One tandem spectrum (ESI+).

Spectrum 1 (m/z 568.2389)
277.180:999[C17H25O3+] 351.217:440[C20H31O5+] 383.239:200[C21H35O6+] 137.058:195[C8H9O2+] 384.246:184 249.185:168[C16H25O2+] 95.085:127[C7H11+] 250.190:103 203.185:101 278.181:101 352.214:101[C19H30NO5+] 241.157:97[C17H21O+] 175.145:91 137.135:77 481.251:75 260.052:74 438.287:74 173.019:72 351.277:70 139.061:68[C4H11O5+] 430.200:68 175.115:67 279.188:65 109.102:64[C8H13+] 193.139:64 135.000:63 161.090:63 251.195:63 320.861:61 277.926:60 493.212:60[C25H33O10+] 177.166:59[C13H21+] 221.186:59 231.178:59 325.128:59[C16H21O7+] 545.953:59
Call: Best ion formula, uncertain: C27H38NO12+. RT = 4.6 min

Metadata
Organism or sample type: Acropora yongei
MS platform: maXis
Material: coral tissue extract
Extract: 70% methanol
Method: C18 UPLC, positive ESI, maXis Q-TOF
Dataset: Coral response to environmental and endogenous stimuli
